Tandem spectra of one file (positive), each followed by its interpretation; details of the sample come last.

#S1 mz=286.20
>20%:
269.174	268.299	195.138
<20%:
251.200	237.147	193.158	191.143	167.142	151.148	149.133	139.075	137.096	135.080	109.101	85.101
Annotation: By mass alone: 167.142 C11H19O+, 151.148 C11H19+, 149.133 C11H17+, 137.096 C9H13O+, 109.101 C8H13+, 85.101 C6H13+. No formula scored well. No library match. Elutes at 587 s.

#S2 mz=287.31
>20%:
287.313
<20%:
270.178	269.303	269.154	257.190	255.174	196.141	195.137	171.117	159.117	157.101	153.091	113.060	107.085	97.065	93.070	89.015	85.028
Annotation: By mass alone: 85.028 C4H5O2+. No formula scored well. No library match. Elutes at 586 s.

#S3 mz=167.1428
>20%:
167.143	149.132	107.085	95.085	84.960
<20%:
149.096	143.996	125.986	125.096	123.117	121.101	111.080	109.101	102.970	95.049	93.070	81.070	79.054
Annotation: By mass alone: 149.132 C11H17+, 125.096 C8H13O+, 123.117 C9H15+, 121.101 C9H13+, 111.080 C7H11O+, 109.101 C8H13+, 107.085 C8H11+, 95.085 C7H11+, 93.070 C7H9+, 81.070 C6H9+. No formula scored well. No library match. Elutes at 589 s.

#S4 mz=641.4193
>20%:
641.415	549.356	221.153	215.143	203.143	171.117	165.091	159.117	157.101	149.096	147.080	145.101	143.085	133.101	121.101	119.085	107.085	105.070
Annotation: By mass alone: 171.117 C13H15+, 159.117 C12H15+, 157.101 C12H13+, 149.096 C10H13O+, 143.085 C11H11+, 121.101 C9H13+, 119.085 C9H11+, 107.085 C8H11+, 105.070 C8H9+. No formula scored well. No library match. Elutes at 580 s.

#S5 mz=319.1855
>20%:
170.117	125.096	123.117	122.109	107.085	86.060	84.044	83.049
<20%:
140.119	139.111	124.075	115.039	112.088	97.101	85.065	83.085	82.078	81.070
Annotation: By mass alone: 170.117 C9H16NO2+, 139.111 C9H15O+, 125.096 C8H13O+, 124.075 C7H10NO+, 123.117 C9H15+, 115.039 C5H7O3+, 107.085 C8H11+, 97.101 C7H13+, 86.060 C4H8NO+, 85.065 C5H9O+, 84.044 C4H6NO+, 83.085 C6H11+, 83.049 C5H7O+, 81.070 C6H9+. Often a marker: 84.044 (glutamate or glutamine fragment); isomers are possible. No formula scored well. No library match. Elutes at 581 s.

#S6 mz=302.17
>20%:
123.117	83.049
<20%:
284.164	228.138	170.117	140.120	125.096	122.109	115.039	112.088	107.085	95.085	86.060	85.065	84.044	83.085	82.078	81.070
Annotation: By mass alone: 125.096 C8H13O+, 123.117 C9H15+, 115.039 C5H7O3+, 107.085 C8H11+, 86.060 C4H8NO+, 84.044 C4H6NO+, 83.049 C5H7O+, 81.070 C6H9+. Often a marker: 84.044 (glutamate or glutamine fragment); isomers are possible. No formula scored well. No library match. Elutes at 583 s.

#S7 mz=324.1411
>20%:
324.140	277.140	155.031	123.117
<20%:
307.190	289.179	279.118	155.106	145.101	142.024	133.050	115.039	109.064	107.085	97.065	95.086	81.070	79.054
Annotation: By mass alone: 123.117 C9H15+, 115.039 C5H7O3+, 81.070 C6H9+. No formula scored well. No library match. Elutes at 583 s.

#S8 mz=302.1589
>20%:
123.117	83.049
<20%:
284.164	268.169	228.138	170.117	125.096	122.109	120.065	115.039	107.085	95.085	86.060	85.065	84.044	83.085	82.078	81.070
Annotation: By mass alone: 125.096 C8H13O+, 123.117 C9H15+, 115.039 C5H7O3+, 107.085 C8H11+, 86.060 C4H8NO+, 84.044 C4H6NO+, 83.049 C5H7O+, 81.070 C6H9+. Often a marker: 84.044 (glutamate or glutamine fragment); isomers are possible. No formula scored well. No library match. Elutes at 583 s.

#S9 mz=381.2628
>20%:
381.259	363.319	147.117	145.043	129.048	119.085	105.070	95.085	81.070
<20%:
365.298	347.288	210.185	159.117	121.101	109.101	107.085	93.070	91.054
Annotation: By mass alone: 159.117 C12H15+, 147.117 C11H15+, 121.101 C9H13+, 119.085 C9H11+, 109.101 C8H13+, 107.085 C8H11+, 105.070 C8H9+, 95.085 C7H11+, 93.070 C7H9+, 91.054 C7H7+, 81.070 C6H9+. Often a marker: 91.054 (benzyl or tropylium); isomers are possible. No formula scored well. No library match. Elutes at 579 s.

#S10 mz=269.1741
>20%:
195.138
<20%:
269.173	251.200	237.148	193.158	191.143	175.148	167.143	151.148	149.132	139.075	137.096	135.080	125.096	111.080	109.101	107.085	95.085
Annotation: By mass alone: 167.143 C11H19O+, 151.148 C11H19+, 149.132 C11H17+, 137.096 C9H13O+, 135.080 C9H11O+, 109.101 C8H13+, 107.085 C8H11+, 95.085 C7H11+. No formula scored well. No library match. Elutes at 587 s.

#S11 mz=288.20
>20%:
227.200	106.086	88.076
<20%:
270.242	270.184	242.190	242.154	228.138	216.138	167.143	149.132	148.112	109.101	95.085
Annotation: By mass alone: 106.086 C4H12NO2+, 88.076 C4H10NO+. No formula scored well. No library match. Elutes at 580 s.

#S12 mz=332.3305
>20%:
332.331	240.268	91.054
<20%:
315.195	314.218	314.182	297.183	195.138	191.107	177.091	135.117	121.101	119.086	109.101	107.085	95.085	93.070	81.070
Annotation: By mass alone: 121.101 C9H13+, 107.085 C8H11+, 91.054 C7H7+, 81.070 C6H9+. Often a marker: 91.054 (benzyl or tropylium); isomers are possible. No formula scored well. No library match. Elutes at 589 s.

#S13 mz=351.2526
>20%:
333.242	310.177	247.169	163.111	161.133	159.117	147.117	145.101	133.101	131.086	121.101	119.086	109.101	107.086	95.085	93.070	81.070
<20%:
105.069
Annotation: By mass alone: 159.117 C12H15+, 147.117 C11H15+, 131.086 C10H11+, 121.101 C9H13+, 119.086 C9H11+, 109.101 C8H13+, 107.086 C8H11+, 105.069 C8H9+, 95.085 C7H11+, 93.070 C7H9+, 81.070 C6H9+. No formula scored well. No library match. Elutes at 591 s.

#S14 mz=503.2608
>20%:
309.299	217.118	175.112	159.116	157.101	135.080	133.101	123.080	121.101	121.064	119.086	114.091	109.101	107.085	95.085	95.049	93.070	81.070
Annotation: By mass alone: 159.116 C12H15+, 157.101 C12H13+, 135.080 C9H11O+, 123.080 C8H11O+, 121.101 C9H13+, 121.064 C8H9O+, 119.086 C9H11+, 114.091 C6H12NO+, 109.101 C8H13+, 107.085 C8H11+, 95.085 C7H11+, 95.049 C6H7O+, 93.070 C7H9+, 81.070 C6H9+. No formula scored well. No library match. Elutes at 579 s.

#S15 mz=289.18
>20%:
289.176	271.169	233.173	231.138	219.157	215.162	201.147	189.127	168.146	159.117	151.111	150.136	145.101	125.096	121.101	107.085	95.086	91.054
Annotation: By mass alone: 159.117 C12H15+, 151.111 C10H15O+, 125.096 C8H13O+, 121.101 C9H13+, 107.085 C8H11+, 95.086 C7H11+, 91.054 C7H7+. Often a marker: 91.054 (benzyl or tropylium); isomers are possible. No formula scored well. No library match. Elutes at 587 s.
